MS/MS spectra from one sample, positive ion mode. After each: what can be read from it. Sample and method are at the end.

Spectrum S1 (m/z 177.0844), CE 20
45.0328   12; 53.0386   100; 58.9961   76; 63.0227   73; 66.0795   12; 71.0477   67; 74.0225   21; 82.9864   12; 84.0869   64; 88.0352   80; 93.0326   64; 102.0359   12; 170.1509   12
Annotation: Fragments with one fitting formula: 74.0225 C2H4NO2+, 45.0328 C2H5O+. No formula scored well. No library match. Observed at 2.1 min.

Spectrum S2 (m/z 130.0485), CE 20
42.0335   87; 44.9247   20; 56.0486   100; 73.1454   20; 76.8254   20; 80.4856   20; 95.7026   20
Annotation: Tentative composition C5H8NO3+. Estimated probability 0.73. Observed at 2.0 min.
Peak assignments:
- 56.0486: C3H6N+
- 42.0335: C2H4N+

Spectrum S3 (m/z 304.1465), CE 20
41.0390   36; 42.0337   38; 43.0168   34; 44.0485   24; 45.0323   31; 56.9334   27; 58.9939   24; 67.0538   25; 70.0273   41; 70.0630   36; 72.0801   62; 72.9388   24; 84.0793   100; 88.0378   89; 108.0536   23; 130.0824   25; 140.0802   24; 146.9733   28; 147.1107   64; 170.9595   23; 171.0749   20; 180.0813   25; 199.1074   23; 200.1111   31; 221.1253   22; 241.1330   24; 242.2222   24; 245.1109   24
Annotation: Tentative composition C12H22N3O6+. A better scan would help confirm this. Estimated probability 0.74. Observed at 2.1 min.
Peak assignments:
- 245.1109: C10H17N2O5+
- 199.1074: C9H15N2O3+
- 171.0749: C7H11N2O3+
- 147.1107: C6H15N2O2+
- 140.0802: C6H10N3O+
- 108.0536: C5H6N3+
- 88.0378: C3H6NO2+
- 84.0793: C5H10N+
- 72.0801: C4H10N+
- 70.0630: C4H8N+
- 70.0273: C3H4NO+
- 67.0538: C5H7+
- 45.0323: C2H5O+
- 44.0485: C2H6N+
- 43.0168: C2H3O+
- 42.0337: C2H4N+
- 41.0390: C3H5+

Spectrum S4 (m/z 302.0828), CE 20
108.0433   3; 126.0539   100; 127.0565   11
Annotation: Tentative composition C12H16NO8+. Estimated probability 0.82. Observed at 2.2 min.
Peak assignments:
- 126.0539: C6H8NO2+

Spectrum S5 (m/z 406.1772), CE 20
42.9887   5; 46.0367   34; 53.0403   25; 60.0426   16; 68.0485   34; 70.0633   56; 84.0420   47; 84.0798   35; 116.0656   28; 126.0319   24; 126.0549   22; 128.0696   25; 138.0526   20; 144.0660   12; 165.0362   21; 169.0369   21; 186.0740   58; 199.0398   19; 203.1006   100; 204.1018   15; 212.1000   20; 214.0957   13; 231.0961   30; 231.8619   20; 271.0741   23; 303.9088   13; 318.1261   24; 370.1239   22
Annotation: Neutral losses: C8H13NO5 to 203.1006. Fragments with one fitting formula: 84.0798 C5H10N+, 70.0633 C4H8N+, 60.0426 C2H6NO+. Often a marker: 84.0798 (lysine or pipecolate immonium), 70.0633 (proline immonium); isomers are possible. Candidate ion formulas, none certain: C20H28N3O4S+, score 0.26. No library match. Observed at 2.0 min.

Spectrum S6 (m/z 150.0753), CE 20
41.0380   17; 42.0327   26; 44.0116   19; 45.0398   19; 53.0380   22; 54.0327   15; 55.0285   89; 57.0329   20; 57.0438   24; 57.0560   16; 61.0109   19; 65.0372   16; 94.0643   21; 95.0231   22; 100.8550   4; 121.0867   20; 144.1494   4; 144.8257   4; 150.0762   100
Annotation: The ion is C6H8N5+. A better scan would help confirm this. Estimated probability 0.92. Observed at 2.1 min.
Chance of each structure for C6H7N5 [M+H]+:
- 10% 6-amino-9-methyl-9H-purin-9-ium, CN1C=Nc2c(N)ncnc21
- 6% 7-Methyladenine, Cn1cnc2ncnc(N)c21
- 84% none of these
Peak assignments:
- 150.0762: precursor
- 57.0438: C2H5N2+
- 55.0285: C2H3N2+
- 54.0327: C3H4N+
- 42.0327: C2H4N+
- 41.0380: C3H5+

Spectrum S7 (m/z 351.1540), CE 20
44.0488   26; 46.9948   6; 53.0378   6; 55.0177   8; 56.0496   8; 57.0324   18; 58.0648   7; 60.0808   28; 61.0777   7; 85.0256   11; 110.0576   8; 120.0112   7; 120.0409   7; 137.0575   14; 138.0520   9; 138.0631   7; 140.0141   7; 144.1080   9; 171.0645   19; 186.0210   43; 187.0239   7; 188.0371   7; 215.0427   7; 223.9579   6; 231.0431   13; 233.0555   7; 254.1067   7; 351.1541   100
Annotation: Fragments with one fitting formula: 60.0808 C3H10N+, 58.0648 C3H8N+, 57.0324 C3H5O+, 56.0496 C3H6N+, 55.0177 C3H3O+, 44.0488 C2H6N+. No formula scored well. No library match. Observed at 2.1 min.

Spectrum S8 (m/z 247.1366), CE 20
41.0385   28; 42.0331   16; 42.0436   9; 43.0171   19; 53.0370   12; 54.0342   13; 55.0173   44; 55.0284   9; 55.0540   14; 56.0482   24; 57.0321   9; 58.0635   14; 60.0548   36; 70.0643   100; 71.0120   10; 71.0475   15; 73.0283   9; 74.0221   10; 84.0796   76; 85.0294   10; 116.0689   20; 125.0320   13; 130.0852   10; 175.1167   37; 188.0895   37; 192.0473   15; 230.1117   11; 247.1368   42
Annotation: Neutral losses: NH3 to 230.1117. Candidate ion formulas, none certain: C9H19N4O4+, score 0.52. The first would be C9H18N4O4 as [M+H]+. If C9H19N4O4+: fragments: 230.1117 C9H16N3O4+, 175.1167 C6H15N4O2+, 130.0852 C6H12NO2+, 125.0320 C5H5N2O2+, 116.0689 C5H10NO2+, 85.0294 C4H5O2+, 84.0796 C5H10N+, 74.0221 C2H4NO2+, 73.0283 C3H5O2+, 71.0120 C3H3O2+, 70.0643 C4H8N+, 58.0635 C3H8N+, 57.0321 C3H5O+, 56.0482 C3H6N+, 55.0540 C4H7+, 55.0284 C2H3N2+, 55.0173 C3H3O+, 54.0342 C3H4N+, 53.0370 C4H5+, 43.0171 C2H3O+, 42.0331 C2H4N+, 41.0385 C3H5+. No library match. Observed at 2.1 min.

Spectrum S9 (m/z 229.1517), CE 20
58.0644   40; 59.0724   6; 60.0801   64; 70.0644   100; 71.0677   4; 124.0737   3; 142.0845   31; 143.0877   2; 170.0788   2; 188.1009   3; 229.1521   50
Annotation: Tentative composition C11H21N2O3+. Estimated probability 0.65. Observed at 2.1 min.
Peak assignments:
- 229.1521: precursor
- 142.0845: C7H12NO2+
- 70.0644: C4H8N+
- 60.0801: C3H10N+
- 58.0644: C3H8N+

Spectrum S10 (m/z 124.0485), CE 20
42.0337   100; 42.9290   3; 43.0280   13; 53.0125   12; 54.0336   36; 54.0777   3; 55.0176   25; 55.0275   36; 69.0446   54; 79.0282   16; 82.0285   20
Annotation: Tentative composition C5H6N3O+. Estimated probability 0.66. Observed at 2.1 min.
Chance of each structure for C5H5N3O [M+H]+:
- 18% Pyrazinamide, NC(=O)c1cnccn1
- 82% none of these
Peak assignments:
- 82.0285: C4H4NO+
- 79.0282: C4H3N2+
- 69.0446: C3H5N2+
- 55.0275: C2H3N2+
- 55.0176: C3H3O+
- 54.0336: C3H4N+
- 53.0125: C2HN2+
- 42.0337: C2H4N+

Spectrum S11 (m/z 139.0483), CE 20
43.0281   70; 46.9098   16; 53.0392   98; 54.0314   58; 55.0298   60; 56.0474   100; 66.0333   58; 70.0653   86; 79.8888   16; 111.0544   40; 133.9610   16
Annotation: Tentative composition C6H7N2O2+. A better scan would help confirm this. Estimated probability 0.84. Observed at 2.0 min.
Chance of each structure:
- 19% 5,7a-dihydro-3H-furo[3,4-d]pyrimidin-7-one, O=C1OCC2=CNC=NC12 as [M+H]+
- 15% Imidazol-4-one-5-propionic acid, O=C(O)CCC1N=CNC1=O as [M+H-H2O]+
- 10% 4,7-dihydro-1H-[1,2]oxazolo[3,4-b]pyridin-3-one, O=c1o[nH]c2c1CC=CN2 as [M+H]+
- 56% none of these
Peak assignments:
- 111.0544: C5H7N2O+
- 66.0333: C4H4N+
- 56.0474: C3H6N+
- 55.0298: C2H3N2+
- 53.0392: C4H5+

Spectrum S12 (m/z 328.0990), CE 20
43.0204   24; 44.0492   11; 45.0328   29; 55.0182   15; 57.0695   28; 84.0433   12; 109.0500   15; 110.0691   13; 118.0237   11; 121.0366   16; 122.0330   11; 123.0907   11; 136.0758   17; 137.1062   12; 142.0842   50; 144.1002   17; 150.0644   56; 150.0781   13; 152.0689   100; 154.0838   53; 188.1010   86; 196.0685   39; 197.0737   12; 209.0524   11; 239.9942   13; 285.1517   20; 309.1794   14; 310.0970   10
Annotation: Neutral losses: C6H8O6 to 152.0689. Fragments with one fitting formula: 57.0695 C4H9+, 55.0182 C3H3O+, 45.0328 C2H5O+, 44.0492 C2H6N+. No formula scored well. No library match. Observed at 2.1 min.

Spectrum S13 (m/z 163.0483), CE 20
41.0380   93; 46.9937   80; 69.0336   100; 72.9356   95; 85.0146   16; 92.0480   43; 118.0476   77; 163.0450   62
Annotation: Fragments with one fitting formula: 41.0380 C3H5+. No formula scored well. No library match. Observed at 2.0 min.

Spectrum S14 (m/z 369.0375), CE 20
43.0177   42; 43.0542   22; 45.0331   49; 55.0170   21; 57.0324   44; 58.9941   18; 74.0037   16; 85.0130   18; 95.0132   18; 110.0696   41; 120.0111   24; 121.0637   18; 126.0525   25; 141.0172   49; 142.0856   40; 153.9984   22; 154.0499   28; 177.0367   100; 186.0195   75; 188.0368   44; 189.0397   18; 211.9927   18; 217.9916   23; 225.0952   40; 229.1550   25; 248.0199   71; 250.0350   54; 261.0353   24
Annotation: Fragments with one fitting formula: 57.0324 C3H5O+, 55.0170 C3H3O+, 45.0331 C2H5O+, 43.0542 C3H7+, 43.0177 C2H3O+. No formula scored well. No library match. Observed at 2.0 min.

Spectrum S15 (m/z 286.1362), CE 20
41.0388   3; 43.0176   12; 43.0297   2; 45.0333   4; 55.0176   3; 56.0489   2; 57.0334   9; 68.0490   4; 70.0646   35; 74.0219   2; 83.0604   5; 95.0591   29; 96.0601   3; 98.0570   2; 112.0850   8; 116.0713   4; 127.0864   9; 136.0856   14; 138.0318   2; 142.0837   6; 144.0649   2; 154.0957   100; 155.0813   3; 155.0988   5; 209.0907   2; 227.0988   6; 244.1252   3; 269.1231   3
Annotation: Ion C12H20N3O5+, likely [M+H]+ of C12H19N3O5; structure open. Estimated probability 0.78. Observed at 2.1 min.
Chance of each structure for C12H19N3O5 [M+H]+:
- 17% CC(=O)NCCc1cn(C2OC(CO)C(O)C2O)cn1 (in silico)
- 83% none of these
Peak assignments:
- 227.0988: C10H15N2O4+
- 154.0957: C7H12N3O+
- 142.0837: C7H12NO2+
- 136.0856: C7H10N3+
- 127.0864: C6H11N2O+
- 116.0713: C5H10NO2+
- 112.0850: C5H10N3+
- 95.0591: C5H7N2+
- 83.0604: C4H7N2+
- 70.0646: C4H8N+
- 68.0490: C4H6N+
- 57.0334: C3H5O+
- 45.0333: C2H5O+
- 43.0176: C2H3O+

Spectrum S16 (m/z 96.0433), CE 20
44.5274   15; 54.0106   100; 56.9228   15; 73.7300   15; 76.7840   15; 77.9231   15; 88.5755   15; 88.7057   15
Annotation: The ion is C5H6NO+. A better scan would help confirm this. Much of the strong signal is not assigned to this ion. Observed at 2.0 min.

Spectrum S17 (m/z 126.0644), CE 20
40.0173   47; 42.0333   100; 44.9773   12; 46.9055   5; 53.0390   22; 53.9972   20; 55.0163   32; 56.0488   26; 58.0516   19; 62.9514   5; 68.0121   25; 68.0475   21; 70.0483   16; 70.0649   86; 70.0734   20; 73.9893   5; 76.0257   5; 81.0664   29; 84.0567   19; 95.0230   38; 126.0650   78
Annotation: Ion C5H8N3O+, likely [M+H]+ of C5H7N3O; structure open. A better scan would help confirm this. Estimated probability 0.75. Observed at 2.2 min.
Chance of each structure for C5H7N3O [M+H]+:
- 10% 5-methylcytosine, Cc1cnc(=O)[nH]c1N
- 4% 3-Methyl-cytosine, CN1C(=N)C=CNC1=O
- 86% none of these
Peak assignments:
- 126.0650: precursor
- 95.0230: C4H3N2O+
- 70.0649: C4H8N+
- 68.0475: C4H6N+
- 68.0121: C3H2NO+
- 56.0488: C3H6N+
- 53.9972: C2NO+
- 53.0390: C4H5+
- 42.0333: C2H4N+
- 40.0173: C2H2N+

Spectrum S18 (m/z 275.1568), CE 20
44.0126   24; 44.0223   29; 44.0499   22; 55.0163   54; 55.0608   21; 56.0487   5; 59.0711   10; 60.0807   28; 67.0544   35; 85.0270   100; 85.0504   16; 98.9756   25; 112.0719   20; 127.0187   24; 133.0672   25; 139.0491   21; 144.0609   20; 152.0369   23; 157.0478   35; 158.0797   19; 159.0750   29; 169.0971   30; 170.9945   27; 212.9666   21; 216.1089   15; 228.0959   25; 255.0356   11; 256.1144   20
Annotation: Fragments with one fitting formula: 67.0544 C5H7+, 60.0807 C3H10N+, 56.0487 C3H6N+, 55.0163 C3H3O+, 44.0499 C2H6N+. No formula scored well. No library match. Observed at 2.0 min.

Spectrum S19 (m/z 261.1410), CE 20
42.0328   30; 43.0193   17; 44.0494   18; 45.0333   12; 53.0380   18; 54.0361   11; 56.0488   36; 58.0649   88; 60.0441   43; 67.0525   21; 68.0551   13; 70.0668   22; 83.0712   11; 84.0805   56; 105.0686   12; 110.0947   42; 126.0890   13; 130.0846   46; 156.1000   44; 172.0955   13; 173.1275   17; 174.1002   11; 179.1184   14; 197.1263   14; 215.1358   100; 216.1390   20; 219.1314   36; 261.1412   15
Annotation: Tentative composition C11H21N2O5+. Likely class: Carboxylic acids and derivatives. Estimated probability 0.81. Observed at 2.1 min.
Chance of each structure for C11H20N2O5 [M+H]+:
- 14% CC(=O)NC(CCCCNC(C)C(=O)O)C(=O)O
- 86% none of these
Peak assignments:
- 261.1412: precursor
- 219.1314: C9H19N2O4+
- 215.1358: C10H19N2O3+
- 197.1263: C10H17N2O2+
- 179.1184: C10H15N2O+
- 173.1275: C8H17N2O2+
- 172.0955: C8H14NO3+
- 156.1000: C8H14NO2+
- 130.0846: C6H12NO2+
- 126.0890: C7H12NO+
- 110.0947: C7H12N+
- 105.0686: C8H9+
- 84.0805: C5H10N+
- 67.0525: C5H7+
- 60.0441: C2H6NO+
- 58.0649: C3H8N+
- 56.0488: C3H6N+
- 53.0380: C4H5+
- 45.0333: C2H5O+
- 44.0494: C2H6N+
- 43.0193: C2H3O+
- 42.0328: C2H4N+

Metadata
Source: Homo sapiens
Mass spectrometer: Bruker TIMS tof MS
This injection: material: urine; extract: FASP filtrate; chromatography: Reversed phase; Bruker Intensity Solo 1.8 C18-2 (2.1 × 100 mm 1.8 μm 90 Å); factor: Metabolite peak Area; sample source: Urine
Project: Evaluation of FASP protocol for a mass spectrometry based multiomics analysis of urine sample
